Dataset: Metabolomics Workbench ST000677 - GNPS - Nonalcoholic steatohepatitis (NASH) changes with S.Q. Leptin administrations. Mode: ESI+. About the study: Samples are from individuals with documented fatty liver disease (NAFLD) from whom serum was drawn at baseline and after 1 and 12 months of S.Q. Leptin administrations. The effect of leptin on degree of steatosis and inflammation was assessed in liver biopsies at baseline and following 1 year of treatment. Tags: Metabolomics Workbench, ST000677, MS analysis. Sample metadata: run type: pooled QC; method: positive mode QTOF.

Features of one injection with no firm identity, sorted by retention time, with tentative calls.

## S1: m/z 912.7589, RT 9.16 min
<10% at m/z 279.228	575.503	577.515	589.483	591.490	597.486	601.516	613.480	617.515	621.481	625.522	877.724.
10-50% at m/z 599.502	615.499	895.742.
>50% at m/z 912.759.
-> Ion formula probably C57H102NO7+.
Assigned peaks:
912.759 C57H102NO7+ precursor
895.742 C57H99O7+ (NH3 lost)
877.724 C57H97O6+ (H2O + NH3 lost)
625.522 C41H69O4+
617.515 C39H69O5+
615.499 C39H67O5+
613.480 C39H65O5+
601.516 C39H69O4+
599.502 C39H67O4+
597.486 C39H65O4+
589.483 C37H65O5+
577.515 C37H69O4+
575.503 C37H67O4+

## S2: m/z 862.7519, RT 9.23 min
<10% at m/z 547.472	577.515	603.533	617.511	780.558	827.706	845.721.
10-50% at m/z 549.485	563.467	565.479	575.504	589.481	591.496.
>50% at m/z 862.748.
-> C53H100NO7+; most likely C53H96O7 as [M+NH4]+. No structure assigned. Likely class: Glycerolipids. Estimated probability 0.99.
Assigned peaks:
862.748 C53H100NO7+ precursor
845.721 C53H97O7+ (NH3 lost)
617.511 C39H69O5+
603.533 C39H71O4+
591.496 C37H67O5+
589.481 C37H65O5+
575.504 C37H67O4+
563.467 C35H63O5+
549.485 C35H65O4+
547.472 C35H63O4+

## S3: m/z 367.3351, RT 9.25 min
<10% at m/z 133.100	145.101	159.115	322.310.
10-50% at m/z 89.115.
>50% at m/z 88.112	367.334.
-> Low-mass fragments fit 145.101 C11H13+, 88.112 C5H14N+. No formula scored well. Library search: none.

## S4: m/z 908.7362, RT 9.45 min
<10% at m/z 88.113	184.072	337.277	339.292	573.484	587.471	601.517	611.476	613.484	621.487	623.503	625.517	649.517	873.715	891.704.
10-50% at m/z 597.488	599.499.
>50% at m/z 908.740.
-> C57H98NO7+; most likely C57H94O7 as [M+NH4]+. No structure assigned. Likely class: Glycerolipids. Estimated probability 0.97.
Assigned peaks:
908.740 C57H98NO7+ precursor
891.704 C57H95O7+ (NH3 lost)
649.517 C43H69O4+
625.517 C41H69O4+
623.503 C41H67O4+
621.487 C41H65O4+
613.484 C39H65O5+
601.517 C39H69O4+
597.488 C39H65O4+
587.471 C40H61NO2+•
573.484 C37H65O4+

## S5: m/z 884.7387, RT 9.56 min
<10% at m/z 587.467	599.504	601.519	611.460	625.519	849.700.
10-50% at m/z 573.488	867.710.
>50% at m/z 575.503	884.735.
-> Ion formula probably C55H98NO7+.
Assigned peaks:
884.735 C55H98NO7+ precursor
867.710 C55H95O7+ (NH3 lost)
849.700 C55H93O6+ (H2O + NH3 lost)
625.519 C41H69O4+
601.519 C39H69O4+
575.503 C37H67O4+
573.488 C37H65O4+

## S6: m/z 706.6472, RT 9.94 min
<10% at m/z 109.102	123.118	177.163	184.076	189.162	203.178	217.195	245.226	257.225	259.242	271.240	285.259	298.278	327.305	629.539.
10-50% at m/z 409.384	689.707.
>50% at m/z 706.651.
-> C48H84NO2+; most likely C48H80O2 as [M+NH4]+. No structure assigned. Estimated probability 0.80.
Assigned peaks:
706.651 C48H84NO2+ precursor
409.384 C30H49+
327.305 C24H39+
285.259 C21H33+
259.242 C19H31+
257.225 C19H29+
245.226 C18H29+
217.195 C16H25+
184.076 C12H10NO+
177.163 C13H21+
123.118 C9H15+
109.102 C8H13+
Structure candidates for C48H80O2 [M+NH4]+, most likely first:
0.30 C=C(C)C1CCC2(C)CCC3(C)C(CCC4C5(C)CCC(OC(=O)CCCCCCCC=CCC=CCCCCC)C(C)(C)C5CCC43C)C12
0.12 CCCCCC=CCC=CCCCCCCCC(=O)OC1CCC2(C)C3=C(CCC2C1(C)C)C1(C)CCC(C(C)CCC=C(C)C)C1(C)CC3
0.04 CCCCCC=CCC=CCCCCCCCC(=O)OC1CCC23CC24CCC2(C)C(C(C)CCC=C(C)C)CCC2(C)C4CCC3C1(C)C
0.54 other

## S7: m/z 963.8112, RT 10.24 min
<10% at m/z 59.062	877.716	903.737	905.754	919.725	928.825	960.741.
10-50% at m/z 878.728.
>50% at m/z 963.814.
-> Ion formula probably C61H107N2O6+. Another ion of the same compound would help confirm this. Estimated probability 0.86.
Assigned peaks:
963.814 C61H107N2O6+ precursor
905.754 C59H101O6+ (C2H6N2 lost)
878.728 C56H96NO6+ (C5H11N lost)

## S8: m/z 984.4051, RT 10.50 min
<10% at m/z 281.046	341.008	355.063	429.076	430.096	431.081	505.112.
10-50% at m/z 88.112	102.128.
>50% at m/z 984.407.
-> Low-mass fragments fit 102.128 C6H16N+, 88.112 C5H14N+. No formula scored well. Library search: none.
